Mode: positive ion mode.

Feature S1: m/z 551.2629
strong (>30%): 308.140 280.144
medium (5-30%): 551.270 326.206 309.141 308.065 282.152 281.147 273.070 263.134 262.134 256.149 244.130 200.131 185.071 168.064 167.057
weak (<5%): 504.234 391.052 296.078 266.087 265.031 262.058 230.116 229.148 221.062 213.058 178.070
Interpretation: C28H35N6O6+; most likely C28H34N6O6 as [M+H]+. No structure assigned. Likely class: Carboxylic acids and derivatives. A better scan would help confirm this. Confidence 0.85. Observed at 4.5 min.

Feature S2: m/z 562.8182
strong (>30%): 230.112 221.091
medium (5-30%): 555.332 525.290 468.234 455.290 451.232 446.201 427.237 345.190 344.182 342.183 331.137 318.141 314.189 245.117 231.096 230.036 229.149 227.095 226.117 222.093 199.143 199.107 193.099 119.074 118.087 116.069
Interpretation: By mass alone: 118.087 C5H12NO2+, 116.069 C5H10NO2+. Observed at 4.3 min.

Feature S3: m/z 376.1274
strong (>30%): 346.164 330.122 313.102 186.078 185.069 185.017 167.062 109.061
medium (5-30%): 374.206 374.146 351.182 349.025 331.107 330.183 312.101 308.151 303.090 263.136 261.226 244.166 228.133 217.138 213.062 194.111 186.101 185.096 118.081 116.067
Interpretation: Mass differences fit CH3NO to 331.107, CH2O2 to 330.122. Observed at 4.5 min.

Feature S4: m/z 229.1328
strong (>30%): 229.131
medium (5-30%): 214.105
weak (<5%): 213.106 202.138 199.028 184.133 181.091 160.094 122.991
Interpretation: The ion is C14H17N2O+. A better scan would help confirm this. Observed at 4.1 min.

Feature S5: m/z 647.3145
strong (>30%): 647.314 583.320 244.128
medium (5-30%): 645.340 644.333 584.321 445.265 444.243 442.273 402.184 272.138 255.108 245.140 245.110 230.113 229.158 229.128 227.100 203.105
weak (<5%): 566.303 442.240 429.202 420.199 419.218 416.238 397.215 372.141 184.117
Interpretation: Best ion formula, uncertain: C26H47N8O9S+. A better scan would help confirm this. Confidence 0.82. Observed at 1.5 min.

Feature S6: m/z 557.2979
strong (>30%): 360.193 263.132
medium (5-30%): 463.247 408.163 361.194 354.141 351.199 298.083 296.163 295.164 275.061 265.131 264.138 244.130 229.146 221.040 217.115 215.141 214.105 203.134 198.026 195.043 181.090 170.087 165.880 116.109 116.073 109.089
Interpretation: C29H41N4O7+; most likely C29H40N4O7 as [M+H]+. No structure assigned. A better scan would help confirm this. Confidence 0.73. Observed at 4.6 min.

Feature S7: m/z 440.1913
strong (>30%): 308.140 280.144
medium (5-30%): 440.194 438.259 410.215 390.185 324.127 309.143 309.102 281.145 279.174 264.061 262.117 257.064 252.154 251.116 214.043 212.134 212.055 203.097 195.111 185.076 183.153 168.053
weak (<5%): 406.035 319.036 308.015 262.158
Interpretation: C22H26N5O5+; most likely C22H25N5O5 as [M+H]+. No structure assigned. A better scan would help confirm this. Confidence 0.73. Observed at 4.5 min.
Structure candidates for C22H25N5O5 [M+H]+, most likely first: CC(C)CC(NC(=O)c1cc2c(cn1)[nH]c1ccccc12)C(=O)NC(CC(N)=O)C(=O)O (in silico), p=13%; none of these, p=87%

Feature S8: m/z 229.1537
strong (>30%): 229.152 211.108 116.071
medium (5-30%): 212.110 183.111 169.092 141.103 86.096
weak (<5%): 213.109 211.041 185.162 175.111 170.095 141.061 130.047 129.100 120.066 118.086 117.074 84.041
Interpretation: Mass differences fit C2H6O to 183.111. Fragment formulas: 183.111 C9H15N2O2+, 116.071 C5H10NO2+. Best ion formula, uncertain: C11H21N2O3+. Observed at 0.9 min.

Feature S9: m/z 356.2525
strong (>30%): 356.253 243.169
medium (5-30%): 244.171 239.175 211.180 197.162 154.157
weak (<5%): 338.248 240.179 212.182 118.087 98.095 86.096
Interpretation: C18H34N3O4+; most likely C18H33N3O4 as [M+H]+. No structure assigned. Likely class: Carboxylic acids and derivatives. A better scan would help confirm this. Confidence 0.75. Observed at 3.2 min.

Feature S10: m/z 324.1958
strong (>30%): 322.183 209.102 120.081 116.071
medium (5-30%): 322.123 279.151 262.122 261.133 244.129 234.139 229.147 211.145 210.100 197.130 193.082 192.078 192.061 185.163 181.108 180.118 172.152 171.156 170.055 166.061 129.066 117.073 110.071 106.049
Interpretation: By mass alone: 116.071 C5H10NO2+, 106.049 C3H8NO3+. Observed at 2.8 min.

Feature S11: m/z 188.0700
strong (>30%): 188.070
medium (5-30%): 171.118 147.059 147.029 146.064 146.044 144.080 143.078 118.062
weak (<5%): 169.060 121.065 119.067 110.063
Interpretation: Mass differences fit CO2 to 144.080. Assigned ions: 144.080 C10H10N+, 121.065 C8H9O+. The ion is C11H10NO2+. Observed at 1.5 min.

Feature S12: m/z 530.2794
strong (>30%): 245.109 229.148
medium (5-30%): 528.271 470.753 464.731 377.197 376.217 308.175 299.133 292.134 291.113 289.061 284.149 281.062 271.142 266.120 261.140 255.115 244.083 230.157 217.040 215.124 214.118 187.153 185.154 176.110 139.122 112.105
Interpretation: No confident match or formula. Observed at 4.3 min.

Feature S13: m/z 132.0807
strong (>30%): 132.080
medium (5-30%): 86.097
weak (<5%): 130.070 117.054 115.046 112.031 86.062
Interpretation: Best ion formula, uncertain: C9H10N+. Observed at 1.1 min.

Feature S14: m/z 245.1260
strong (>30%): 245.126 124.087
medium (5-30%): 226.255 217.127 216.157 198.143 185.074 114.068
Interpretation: Best ion formula, uncertain: C14H17N2O2+. A better scan would help confirm this. Observed at 4.4 min.

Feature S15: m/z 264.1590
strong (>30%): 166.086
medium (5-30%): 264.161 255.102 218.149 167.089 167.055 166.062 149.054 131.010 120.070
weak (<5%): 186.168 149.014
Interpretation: C15H22NO3+; most likely C15H21NO3 as [M+H]+. No structure assigned. Likely class: Carboxylic acids and derivatives. A better scan would help confirm this. Confidence 0.92. Observed at 4.3 min.
Structure candidates for C15H21NO3 [M+H]+, most likely first: Phe-C6:0, CCCCCC(=O)NC(Cc1ccccc1)C(=O)O, p=25%; 2-(4-methylpentanoylamino)-3-phenylpropanoic acid, CC(C)CCC(=O)NC(Cc1ccccc1)C(=O)O, p=6%; none of these, p=69%

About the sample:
Species: Staphylococcus epidermidis
Mass spectrometer: maXis
Study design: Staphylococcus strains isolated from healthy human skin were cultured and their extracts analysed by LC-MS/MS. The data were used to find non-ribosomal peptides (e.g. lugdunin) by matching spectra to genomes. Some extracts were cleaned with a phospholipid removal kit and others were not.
Preparation in this study: Cultures in Tryptic Soy Broth, freeze-thawed to lyse cells, supernatant cleaned with Phree phospholipid removal plate using methanol, dried, resuspended in methanol with internal standard; LC-MS/MS on maXis qTOF.
Sample: medium: Tryptic Soy Broth; setting: healthy human skin isolate; extract: methanol; material: bacterial culture supernatant extract
Project: Staphylococcus healthy skin isolates
Accession: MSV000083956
